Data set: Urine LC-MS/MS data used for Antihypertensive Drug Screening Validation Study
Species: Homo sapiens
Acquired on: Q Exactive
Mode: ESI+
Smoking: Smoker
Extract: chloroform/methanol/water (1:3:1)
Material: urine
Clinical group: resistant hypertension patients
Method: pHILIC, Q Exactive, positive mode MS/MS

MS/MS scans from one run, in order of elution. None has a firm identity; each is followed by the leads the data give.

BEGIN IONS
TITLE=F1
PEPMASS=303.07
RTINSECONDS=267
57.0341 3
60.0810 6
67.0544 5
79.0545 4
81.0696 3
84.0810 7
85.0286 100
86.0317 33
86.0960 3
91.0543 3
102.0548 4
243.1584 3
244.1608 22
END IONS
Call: Fragments with one fitting formula: 85.0286 C4H5O2+, 84.0810 C5H10N+, 60.0810 C3H10N+. Possible markers: 85.0286 (the acylcarnitine marker). No confident formula. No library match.

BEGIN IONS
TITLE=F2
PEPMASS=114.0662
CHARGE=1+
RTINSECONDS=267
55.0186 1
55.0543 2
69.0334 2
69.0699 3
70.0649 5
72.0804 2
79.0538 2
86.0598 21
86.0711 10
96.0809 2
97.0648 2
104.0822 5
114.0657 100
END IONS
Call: Fragments with one fitting formula: 97.0648 C6H9O+, 86.0711 C3H8N3+, 86.0598 C4H8NO+, 70.0649 C4H8N+, 69.0699 C5H9+, 69.0334 C4H5O+, 55.0543 C4H7+. Possible markers: 70.0649 (proline immonium). No confident formula. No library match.

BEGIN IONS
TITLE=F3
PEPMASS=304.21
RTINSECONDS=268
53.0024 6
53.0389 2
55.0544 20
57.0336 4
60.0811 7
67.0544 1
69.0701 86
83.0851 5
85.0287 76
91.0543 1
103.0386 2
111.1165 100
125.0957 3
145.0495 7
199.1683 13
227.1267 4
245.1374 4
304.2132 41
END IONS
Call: Fragments with one fitting formula: 145.0495 C6H9O4+, 111.1165 C8H15+, 85.0287 C4H5O2+, 69.0701 C5H9+, 60.0811 C3H10N+, 55.0544 C4H7+. Possible markers: 85.0287 (the acylcarnitine marker). No confident formula. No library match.

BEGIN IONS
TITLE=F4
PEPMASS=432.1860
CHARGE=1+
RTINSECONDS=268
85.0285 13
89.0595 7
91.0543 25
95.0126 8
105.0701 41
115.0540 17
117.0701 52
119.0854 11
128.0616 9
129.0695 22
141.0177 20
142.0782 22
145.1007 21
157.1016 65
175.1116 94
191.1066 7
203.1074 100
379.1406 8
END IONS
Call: Fragments with one fitting formula: 157.1016 C12H13+, 129.0695 C10H9+, 119.0854 C9H11+, 117.0701 C9H9+, 115.0540 C9H7+, 105.0701 C8H9+, 95.0126 C5H3O2+, 91.0543 C7H7+, 89.0595 C4H9O2+, 85.0285 C4H5O2+. Possible markers: 91.0543 (benzyl or tropylium). No confident formula. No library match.

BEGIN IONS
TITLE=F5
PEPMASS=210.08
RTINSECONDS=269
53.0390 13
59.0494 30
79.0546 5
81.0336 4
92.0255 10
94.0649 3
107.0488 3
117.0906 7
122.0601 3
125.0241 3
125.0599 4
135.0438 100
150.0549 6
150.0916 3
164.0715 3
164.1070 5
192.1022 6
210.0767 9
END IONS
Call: Fragments with one fitting formula: 117.0906 C6H13O2+, 59.0494 C3H7O+, 53.0390 C4H5+. No confident formula. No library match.

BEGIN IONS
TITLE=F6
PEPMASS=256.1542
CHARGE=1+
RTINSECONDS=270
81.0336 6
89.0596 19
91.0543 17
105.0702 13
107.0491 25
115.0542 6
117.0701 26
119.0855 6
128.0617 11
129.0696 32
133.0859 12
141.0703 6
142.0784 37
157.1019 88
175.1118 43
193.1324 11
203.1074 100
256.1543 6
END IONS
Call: Fragments with one fitting formula: 133.0859 C6H13O3+, 119.0855 C9H11+, 107.0491 C7H7O+, 105.0702 C8H9+, 91.0543 C7H7+, 89.0596 C4H9O2+, 81.0336 C5H5O+. Possible markers: 91.0543 (benzyl or tropylium), 89.0596 (polyethylene glycol unit). No confident formula. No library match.

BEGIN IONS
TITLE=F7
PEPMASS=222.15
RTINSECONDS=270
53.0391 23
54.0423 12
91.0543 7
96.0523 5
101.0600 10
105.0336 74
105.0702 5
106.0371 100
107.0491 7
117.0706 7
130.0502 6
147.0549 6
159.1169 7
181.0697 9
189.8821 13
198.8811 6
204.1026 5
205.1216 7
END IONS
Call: Fragments with one fitting formula: 159.1169 C12H15+, 107.0491 C7H7O+, 105.0702 C8H9+, 101.0600 C5H9O2+, 91.0543 C7H7+. No confident formula. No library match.

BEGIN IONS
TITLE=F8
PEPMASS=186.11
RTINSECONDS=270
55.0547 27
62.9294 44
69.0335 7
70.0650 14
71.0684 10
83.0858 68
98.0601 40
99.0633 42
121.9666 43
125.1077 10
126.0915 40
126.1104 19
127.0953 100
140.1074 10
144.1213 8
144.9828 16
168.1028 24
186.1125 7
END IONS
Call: No confident formula. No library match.
